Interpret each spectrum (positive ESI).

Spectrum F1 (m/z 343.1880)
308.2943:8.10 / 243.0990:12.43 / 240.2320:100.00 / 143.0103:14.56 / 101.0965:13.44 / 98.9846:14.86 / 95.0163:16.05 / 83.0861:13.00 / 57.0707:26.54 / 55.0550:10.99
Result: Best ion formula, uncertain: C14H32O7P+. Some main peaks are unassigned, so the spectrum may be mixed. RT 138 s.

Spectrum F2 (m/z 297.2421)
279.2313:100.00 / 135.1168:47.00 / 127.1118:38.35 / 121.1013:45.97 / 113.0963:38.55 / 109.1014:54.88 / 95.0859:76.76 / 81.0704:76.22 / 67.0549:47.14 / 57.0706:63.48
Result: Ion formula C18H33O3+; adduct and structure open. RT 140 s.
Annotated peaks: 57.0706: C4H9+; 67.0549: C5H7+; 81.0704: C6H9+; 95.0859: C7H11+; 109.1014: C8H13+; 113.0963: C7H13O+; 121.1013: C9H13+; 127.1118: C8H15O+; 135.1168: C10H15+

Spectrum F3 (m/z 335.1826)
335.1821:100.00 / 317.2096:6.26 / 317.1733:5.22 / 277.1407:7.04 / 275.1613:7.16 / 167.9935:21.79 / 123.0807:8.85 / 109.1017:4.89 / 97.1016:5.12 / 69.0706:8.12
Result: Best ion formula, uncertain: C17H28NaO5+. RT 140 s.
Annotated peaks: 69.0706: C5H9+; 97.1016: C7H13+; 109.1017: C8H13+; 123.0807: C8H11O+; 277.1407: C14H22NaO4+; 317.1733: C17H26NaO4+; 335.1821: precursor
Candidates for C17H28O5 [M+Na]+, with the chance of each: Arteether, CCOC1OC2OC3(C)CCC4C(C)CCC(C1C)C24OO3, p=0.26; something else, p=0.74

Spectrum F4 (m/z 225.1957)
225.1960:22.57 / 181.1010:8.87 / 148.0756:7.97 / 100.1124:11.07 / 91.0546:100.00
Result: C13H25N2O+; most likely C13H24N2O as [M+H]+. No structure assigned. RT 141 s.
Annotated peaks: 91.0546: C7H7+; 100.1124: C6H14N+; 225.1960: precursor
Candidates for C13H24N2O [M+H]+, with the chance of each: Dicyclohexylurea, O=C(NC1CCCCC1)NC1CCCCC1, p=0.25; something else, p=0.75

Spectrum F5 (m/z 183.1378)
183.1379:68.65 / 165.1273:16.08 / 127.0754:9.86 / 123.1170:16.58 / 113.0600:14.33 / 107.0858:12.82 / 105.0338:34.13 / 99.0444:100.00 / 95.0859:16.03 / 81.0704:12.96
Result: C11H19O2+; most likely C11H18O2 as [M+H]+. No structure assigned. RT 142 s.
Annotated peaks: 81.0704: C6H9+; 95.0859: C7H11+; 99.0444: C5H7O2+; 107.0858: C8H11+; 113.0600: C6H9O2+; 123.1170: C9H15+; 127.0754: C7H11O2+; 165.1273: C11H17O+; 183.1379: precursor

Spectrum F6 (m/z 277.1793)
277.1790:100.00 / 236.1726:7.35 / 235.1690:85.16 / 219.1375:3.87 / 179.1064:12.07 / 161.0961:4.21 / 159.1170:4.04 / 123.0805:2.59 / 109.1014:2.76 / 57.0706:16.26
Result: C17H25O3+; most likely C17H24O3 as [M+H]+. No structure assigned. RT 142 s.
Annotated peaks: 57.0706: C4H9+; 159.1170: C12H15+; 161.0961: C11H13O+; 179.1064: C11H15O2+; 219.1375: C14H19O2+; 235.1690: C15H23O2+; 277.1790: precursor
Candidates for C17H24O3 [M+H]+, with the chance of each: (2,6-ditert-butyl-4-formylphenyl) acetate, CC(=O)Oc1c(C(C)(C)C)cc(C=O)cc1C(C)(C)C, p=0.10; (3,6-ditert-butyl-2-formylphenyl) acetate, CC(=O)Oc1c(C(C)(C)C)ccc(C(C)(C)C)c1C=O, p=0.04; C=C1C(C2C(CCC(C)=O)C2(C)C)=CCC1OC(C)=O, p=0.04; something else, p=0.82

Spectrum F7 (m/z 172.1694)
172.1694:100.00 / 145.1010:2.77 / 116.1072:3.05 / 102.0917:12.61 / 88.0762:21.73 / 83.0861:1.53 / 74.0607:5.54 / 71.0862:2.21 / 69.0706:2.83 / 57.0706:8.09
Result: [M+H]+ of C10H21NO, probably Decanamide, CCCCCCCCCC(N)=O. Likely class: Fatty Acyls. RT 142 s.
Annotated peaks: 57.0706: C4H9+ (piece *CCCC); 69.0706: C5H9+; 71.0862: C5H11+ (piece *CCCCC); 74.0607: C3H8NO+; 83.0861: C6H11+; 88.0762: C4H10NO+ (piece *CCCC(N)=O); 102.0917: C5H12NO+ (piece *CCCCC(N)=O); 116.1072: C6H14NO+ (piece *CCCCCC(N)=O); 172.1694: precursor
Candidates for C10H21NO [M+H]+, with the chance of each: Decanamide, CCCCCCCCCC(N)=O, p=0.73; something else, p=0.27

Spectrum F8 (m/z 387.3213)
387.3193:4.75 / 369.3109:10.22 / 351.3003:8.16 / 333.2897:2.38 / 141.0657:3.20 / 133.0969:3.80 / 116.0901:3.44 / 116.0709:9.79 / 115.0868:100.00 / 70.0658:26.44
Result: Likely 3-hydroxyhexadecanoyl ornithine, CCCCCCCCCCCCCC(O)CC(=O)NC(CCCN)C(=O)O or a close isomer (C21H42N2O4, [M+H]+). Likely class: Carboxylic acids and derivatives. RT 143 s.
Annotated peaks: 70.0658: C4H8N+; 115.0868: C5H11N2O+; 116.0709: C5H10NO2+; 369.3109: C21H41N2O3+; 387.3193: precursor
Candidates for C21H42N2O4 [M+H]+, with the chance of each: 3-hydroxyhexadecanoyl ornithine, CCCCCCCCCCCCCC(O)CC(=O)NC(CCCN)C(=O)O, p=0.45; something else, p=0.55

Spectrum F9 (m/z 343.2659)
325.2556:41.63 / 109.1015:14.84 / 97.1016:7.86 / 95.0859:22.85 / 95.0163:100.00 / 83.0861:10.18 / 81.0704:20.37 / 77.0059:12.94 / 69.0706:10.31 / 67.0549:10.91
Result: C20H39O2S+; most likely C20H38O2S as [M+H]+. No structure assigned. RT 143 s.
Annotated peaks: 67.0549: C5H7+; 69.0706: C5H9+; 77.0059: C2H5OS+; 81.0704: C6H9+; 83.0861: C6H11+; 95.0163: C2H7O2S+; 95.0859: C7H11+; 97.1016: C7H13+; 109.1015: C8H13+
Candidates for C20H38O2S [M+H]+, with the chance of each: CCCCCC=CCC=CCCCCCCCCS(=O)CCO (in silico), p=0.18; something else, p=0.82

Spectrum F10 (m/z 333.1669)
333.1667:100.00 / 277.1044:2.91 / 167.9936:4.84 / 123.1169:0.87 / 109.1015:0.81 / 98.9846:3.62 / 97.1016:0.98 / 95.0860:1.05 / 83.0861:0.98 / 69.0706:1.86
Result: Best ion formula, uncertain: C17H26NaO5+. This scan alone may not settle the call. RT 144 s.
Annotated peaks: 69.0706: C5H9+; 83.0861: C6H11+; 95.0860: C7H11+; 97.1016: C7H13+; 109.1015: C8H13+; 123.1169: C9H15+; 277.1044: C13H18NaO5+; 333.1667: precursor

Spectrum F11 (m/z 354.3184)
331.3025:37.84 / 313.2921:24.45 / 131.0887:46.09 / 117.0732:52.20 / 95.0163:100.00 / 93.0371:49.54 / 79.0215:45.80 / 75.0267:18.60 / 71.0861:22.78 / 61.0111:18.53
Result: Fragments with one fitting formula: 71.0861 C5H11+. RT 144 s.

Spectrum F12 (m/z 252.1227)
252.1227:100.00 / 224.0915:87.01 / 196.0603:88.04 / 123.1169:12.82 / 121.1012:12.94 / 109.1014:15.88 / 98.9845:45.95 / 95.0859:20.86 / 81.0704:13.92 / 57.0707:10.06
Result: C13H18NO4+; most likely C13H17NO4 as [M+H]+. No structure assigned. Likely class: Pyridines and derivatives. RT 144 s.
Annotated peaks: 57.0707: C4H9+; 81.0704: C6H9+; 95.0859: C7H11+; 109.1014: C8H13+; 121.1012: C9H13+; 123.1169: C9H15+; 196.0603: C9H10NO4+; 224.0915: C11H14NO4+; 252.1227: precursor
Candidates for C13H17NO4 [M+H]+, with the chance of each: CCOC(=O)c1cc(C(=O)OCC)c(C)nc1C, p=0.48; diethyl 2-ethylpyridine-3,5-dicarboxylate, CCOC(=O)c1cnc(CC)c(C(=O)OCC)c1, p=0.07; something else, p=0.45

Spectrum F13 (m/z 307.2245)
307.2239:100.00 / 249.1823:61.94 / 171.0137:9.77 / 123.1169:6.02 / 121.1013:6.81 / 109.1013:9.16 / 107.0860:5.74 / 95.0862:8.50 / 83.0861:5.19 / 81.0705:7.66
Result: Fragments with one fitting formula: 123.1169 C9H15+, 109.1013 C8H13+, 107.0860 C8H11+, 95.0862 C7H11+, 83.0861 C6H11+, 81.0705 C6H9+. RT 147 s.

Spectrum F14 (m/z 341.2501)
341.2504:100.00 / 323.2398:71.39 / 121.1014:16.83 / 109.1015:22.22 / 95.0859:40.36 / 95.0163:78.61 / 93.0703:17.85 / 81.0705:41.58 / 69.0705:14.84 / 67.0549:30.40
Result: Mass differences fit H2O to 323.2398. Fragments with one fitting formula: 121.1014 C9H13+, 109.1015 C8H13+, 95.0859 C7H11+, 93.0703 C7H9+, 81.0705 C6H9+. RT 148 s.

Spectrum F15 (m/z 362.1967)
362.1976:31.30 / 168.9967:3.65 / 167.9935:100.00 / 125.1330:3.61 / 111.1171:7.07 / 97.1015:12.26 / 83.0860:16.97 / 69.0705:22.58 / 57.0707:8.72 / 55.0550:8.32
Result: Fragments with one fitting formula: 111.1171 C8H15+, 97.1015 C7H13+, 83.0860 C6H11+. Tentative formulas, best first: C20H28NO5+ (score 0.28, explains 62%). RT 149 s.

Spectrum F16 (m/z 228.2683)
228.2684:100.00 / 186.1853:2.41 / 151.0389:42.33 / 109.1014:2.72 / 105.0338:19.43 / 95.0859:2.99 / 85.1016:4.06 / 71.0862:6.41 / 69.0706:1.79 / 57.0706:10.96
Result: Ion formula C15H34N+; adduct and structure open. RT 150 s.

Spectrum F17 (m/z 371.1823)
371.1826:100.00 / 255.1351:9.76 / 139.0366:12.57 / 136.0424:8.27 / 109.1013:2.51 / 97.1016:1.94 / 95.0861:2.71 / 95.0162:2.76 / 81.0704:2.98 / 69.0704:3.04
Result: Best ion formula, uncertain: C20H28NaO5+. RT 150 s.
Annotated peaks: 69.0704: C5H9+; 81.0704: C6H9+; 95.0861: C7H11+; 97.1016: C7H13+; 109.1013: C8H13+; 139.0366: C5H8NaO3+; 371.1826: precursor

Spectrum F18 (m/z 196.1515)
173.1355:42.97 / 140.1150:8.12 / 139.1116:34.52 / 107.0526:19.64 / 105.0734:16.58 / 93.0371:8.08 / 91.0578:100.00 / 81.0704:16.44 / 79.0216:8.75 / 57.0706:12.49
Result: Not annotated. RT 152 s.

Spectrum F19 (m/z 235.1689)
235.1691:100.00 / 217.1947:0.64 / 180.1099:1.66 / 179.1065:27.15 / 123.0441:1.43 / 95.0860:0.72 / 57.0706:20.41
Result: [M+H]+ of C15H22O2; a weak lead is 3,5-Ditert-butyl-4-hydroxybenzaldehyde, CC(C)(C)c1cc(C=O)cc(C(C)(C)C)c1O or something close to it. RT 153 s.
Annotated peaks: 57.0706: C4H9+; 123.0441: C7H7O2+; 179.1065: C11H15O2+; 235.1691: precursor
Candidates for C15H22O2 [M+H]+, with the chance of each: 3,5-Ditert-butyl-4-hydroxybenzaldehyde, CC(C)(C)c1cc(C=O)cc(C(C)(C)C)c1O, p=0.22; 3,5-Di-tert-butylsalicylaldehyde, CC(C)(C)c1cc(C=O)c(O)c(C(C)(C)C)c1, p=0.06; something else, p=0.72

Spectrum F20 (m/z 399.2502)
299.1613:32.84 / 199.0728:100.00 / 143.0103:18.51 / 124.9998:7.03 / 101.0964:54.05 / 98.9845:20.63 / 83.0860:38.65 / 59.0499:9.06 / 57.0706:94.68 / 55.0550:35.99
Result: [M+H]+ of C18H39O7P; best candidate, uncertain: Tri(butoxyethyl)phosphate, CCCCOCCOP(=O)(OCCOCCCC)OCCOCCCC. RT 154 s.
Annotated peaks: 55.0550: C4H7+; 57.0706: C4H9+; 59.0499: C3H7O+; 83.0860: C6H11+; 98.9845: H4O4P+; 101.0964: C6H13O+; 124.9998: C2H6O4P+; 143.0103: C2H8O5P+; 199.0728: C6H16O5P+
Candidates for C18H39O7P [M+H]+, with the chance of each: Tri(butoxyethyl)phosphate, CCCCOCCOP(=O)(OCCOCCCC)OCCOCCCC, p=0.57; something else, p=0.43

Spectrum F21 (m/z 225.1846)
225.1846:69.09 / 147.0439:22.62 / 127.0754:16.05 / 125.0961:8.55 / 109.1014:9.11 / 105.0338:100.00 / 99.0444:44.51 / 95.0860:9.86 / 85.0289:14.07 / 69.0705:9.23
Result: Ion formula C14H25O2+; adduct and structure open. RT 155 s.

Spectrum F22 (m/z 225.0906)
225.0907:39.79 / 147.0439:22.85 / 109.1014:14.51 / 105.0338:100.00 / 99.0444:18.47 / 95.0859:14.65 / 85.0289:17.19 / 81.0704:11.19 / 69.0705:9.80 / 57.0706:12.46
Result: [M+H]+ of C15H12O2, probably Dibenzoylmethane, O=C(CC(=O)c1ccccc1)c1ccccc1. RT 156 s.
Annotated peaks: 85.0289: C4H5O2+; 99.0444: C5H7O2+; 105.0338: C7H5O+ benzoyl; 147.0439: C9H7O2+ (piece *C(=O)CC(=O)c1ccccc1); 225.0907: precursor
Candidates for C15H12O2 [M+H]+, with the chance of each: Dibenzoylmethane, O=C(CC(=O)c1ccccc1)c1ccccc1, p=0.78; phenyl-(3-phenyloxiran-2-yl)methanone, O=C(c1ccccc1)C1OC1c1ccccc1, p=0.05; something else, p=0.17

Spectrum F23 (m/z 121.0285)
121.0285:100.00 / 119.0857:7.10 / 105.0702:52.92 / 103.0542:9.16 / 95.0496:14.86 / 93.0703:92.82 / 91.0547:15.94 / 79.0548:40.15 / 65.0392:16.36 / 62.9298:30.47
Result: Ion formula C7H5O2+; adduct and structure open. RT 157 s.

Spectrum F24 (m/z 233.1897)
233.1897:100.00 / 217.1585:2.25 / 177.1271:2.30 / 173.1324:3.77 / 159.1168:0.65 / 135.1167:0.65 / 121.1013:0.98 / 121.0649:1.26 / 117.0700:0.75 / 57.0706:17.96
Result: C16H25O+; most likely C16H24O as [M+H]+. No structure assigned. RT 157 s.
Annotated peaks: 57.0706: C4H9+; 117.0700: C9H9+; 121.0649: C8H9O+; 121.1013: C9H13+; 173.1324: C13H17+; 177.1271: C12H17O+; 217.1585: C15H21O+; 233.1897: precursor
Candidates for C16H24O [M+H]+, with the chance of each: 1-(3,5-ditert-butylphenyl)ethanone, CC(=O)c1cc(C(C)(C)C)cc(C(C)(C)C)c1, p=0.05; 2,6-ditert-butyl-4-ethenylphenol, C=Cc1cc(C(C)(C)C)c(O)c(C(C)(C)C)c1, p=0.05; something else, p=0.90

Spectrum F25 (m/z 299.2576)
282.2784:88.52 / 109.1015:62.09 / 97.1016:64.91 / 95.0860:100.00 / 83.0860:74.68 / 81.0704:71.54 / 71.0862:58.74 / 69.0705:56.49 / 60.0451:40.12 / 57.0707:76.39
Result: C18H35O3+; most likely C18H34O3 as [M+H]+. No structure assigned. RT 158 s.
Annotated peaks: 57.0707: C4H9+; 69.0705: C5H9+; 71.0862: C5H11+; 81.0704: C6H9+; 83.0860: C6H11+; 95.0860: C7H11+; 97.1016: C7H13+; 109.1015: C8H13+

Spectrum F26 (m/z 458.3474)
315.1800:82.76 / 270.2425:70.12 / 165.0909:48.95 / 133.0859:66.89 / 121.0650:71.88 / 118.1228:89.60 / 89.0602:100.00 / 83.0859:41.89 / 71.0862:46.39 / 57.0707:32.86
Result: Best ion formula, uncertain: C25H48NO6+. RT 160 s.
Annotated peaks: 57.0707: C4H9+; 71.0862: C5H11+; 83.0859: C6H11+; 121.0650: C8H9O+; 165.0909: C10H13O2+; 270.2425: C16H32NO2+; 315.1800: C16H27O6+

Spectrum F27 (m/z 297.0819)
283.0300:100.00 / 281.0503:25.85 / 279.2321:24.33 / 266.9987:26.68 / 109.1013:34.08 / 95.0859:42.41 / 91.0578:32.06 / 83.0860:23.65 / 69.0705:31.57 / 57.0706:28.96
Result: Likely siloxane background ion. This scan alone may not settle the call. RT 161 s.

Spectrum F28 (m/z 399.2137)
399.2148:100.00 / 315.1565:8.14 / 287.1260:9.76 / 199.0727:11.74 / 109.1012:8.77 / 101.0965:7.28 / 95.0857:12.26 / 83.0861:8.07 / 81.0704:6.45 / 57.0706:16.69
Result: Best ion formula, uncertain: C22H32NaO5+. This spectrum alone may not be enough to confirm it. RT 161 s.
Annotated peaks: 57.0706: C4H9+; 81.0704: C6H9+; 83.0861: C6H11+; 95.0857: C7H11+; 101.0965: C6H13O+; 109.1012: C8H13+; 199.0727: C11H12NaO2+; 287.1260: C15H20NaO4+; 315.1565: C17H24NaO4+; 399.2148: precursor

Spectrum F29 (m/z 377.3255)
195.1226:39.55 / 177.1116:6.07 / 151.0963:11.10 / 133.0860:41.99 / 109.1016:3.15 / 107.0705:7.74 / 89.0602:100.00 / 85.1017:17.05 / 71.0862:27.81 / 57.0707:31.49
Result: [M+H]+ of C21H44O5; a weak lead is 2-[2-[2-(2-tridecoxyethoxy)ethoxy]ethoxy]ethanol, CCCCCCCCCCCCCOCCOCCOCCOCCO or something close to it. Likely class: Organooxygen compounds. RT 164 s.
Annotated peaks: 57.0707: C4H9+; 71.0862: C5H11+; 85.1017: C6H13+; 107.0705: C4H11O3+; 151.0963: C6H15O4+; 195.1226: C8H19O5+
Candidates for C21H44O5 [M+H]+, with the chance of each: 2-[2-[2-(2-tridecoxyethoxy)ethoxy]ethoxy]ethanol, CCCCCCCCCCCCCOCCOCCOCCOCCO, p=0.58; something else, p=0.42

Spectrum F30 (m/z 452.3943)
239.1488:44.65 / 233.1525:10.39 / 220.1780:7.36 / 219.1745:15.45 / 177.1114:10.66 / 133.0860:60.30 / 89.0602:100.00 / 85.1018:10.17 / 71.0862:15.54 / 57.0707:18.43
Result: Likely CCCCCCCCCCCCCCOCCOCCOCCOCCOCCO or a close isomer (C24H50O6, [M+NH4]+). Likely class: Organooxygen compounds. RT 168 s.
Annotated peaks: 57.0707: C4H9+; 71.0862: C5H11+; 85.1018: C6H13+; 219.1745: C15H23O+; 239.1488: C10H23O6+
Candidates for C24H50O6 [M+NH4]+, with the chance of each: CCCCCCCCCCCCCCOCCOCCOCCOCCOCCO, p=0.73; something else, p=0.27

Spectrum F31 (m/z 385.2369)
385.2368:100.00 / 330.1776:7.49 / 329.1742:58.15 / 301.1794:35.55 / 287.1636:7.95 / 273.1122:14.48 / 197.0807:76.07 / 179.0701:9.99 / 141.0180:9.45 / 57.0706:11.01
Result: C24H33O4+; most likely C24H32O4 as [M+H]+. No structure assigned. RT 168 s.
Annotated peaks: 57.0706: C4H9+; 141.0180: C6H5O4+; 179.0701: C10H11O3+; 197.0807: C10H13O4+; 273.1122: C16H17O4+; 385.2368: precursor

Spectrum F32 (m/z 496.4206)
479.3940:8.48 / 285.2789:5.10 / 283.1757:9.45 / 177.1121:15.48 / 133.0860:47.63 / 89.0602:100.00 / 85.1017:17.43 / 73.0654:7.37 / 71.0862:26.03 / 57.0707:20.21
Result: [M+NH4]+ of C26H54O7; a weak lead is 3,6,9,12,15,18-Hexaoxadotriacontan-1-ol, CCCCCCCCCCCCCCOCCOCCOCCOCCOCCOCCO or something close to it. Likely class: Organooxygen compounds. RT 168 s.
Annotated peaks: 57.0707: C4H9+; 71.0862: C5H11+; 73.0654: C4H9O+; 85.1017: C6H13+; 283.1757: C12H27O7+; 479.3940: C26H55O7+
Candidates for C26H54O7 [M+NH4]+, with the chance of each: 3,6,9,12,15,18-Hexaoxadotriacontan-1-ol, CCCCCCCCCCCCCCOCCOCCOCCOCCOCCOCCO, p=0.59; something else, p=0.41

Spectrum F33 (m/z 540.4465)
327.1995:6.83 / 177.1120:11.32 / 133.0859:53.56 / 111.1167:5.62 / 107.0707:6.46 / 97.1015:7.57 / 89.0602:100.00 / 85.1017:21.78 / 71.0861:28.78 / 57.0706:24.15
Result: [M+NH4]+ of C28H58O8; a weak lead is CCCCCCCCCCCCCCOCCOCCOCCOCCOCCOCCOCCO or something close to it. Likely class: Organooxygen compounds. RT 168 s.
Annotated peaks: 57.0706: C4H9+; 71.0861: C5H11+; 85.1017: C6H13+; 97.1015: C7H13+; 107.0707: C4H11O3+; 111.1167: C8H15+
Candidates for C28H58O8 [M+NH4]+, with the chance of each: CCCCCCCCCCCCCCOCCOCCOCCOCCOCCOCCOCCO, p=0.60; something else, p=0.40

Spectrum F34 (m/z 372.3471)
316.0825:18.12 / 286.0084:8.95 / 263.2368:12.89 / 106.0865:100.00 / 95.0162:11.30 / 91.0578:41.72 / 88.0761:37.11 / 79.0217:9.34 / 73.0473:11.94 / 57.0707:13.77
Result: Best ion formula, uncertain: C22H46NO3+. Likely class: Fatty Acyls. RT 170 s.
Annotated peaks: 57.0707: C4H9+; 88.0761: C4H10NO+; 106.0865: C4H12NO2+
Candidates for C22H45NO3 [M+H]+, with the chance of each: N,N-bis(2-hydroxyethyl)octadecanamide, CCCCCCCCCCCCCCCCCC(=O)N(CCO)CCO, p=0.35; something else, p=0.65

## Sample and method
Study organism: Rattus norvegicus
MS platform: Q Exactive
Method: wash method
Title: ONR Primary - Stool and Plasma
Tags: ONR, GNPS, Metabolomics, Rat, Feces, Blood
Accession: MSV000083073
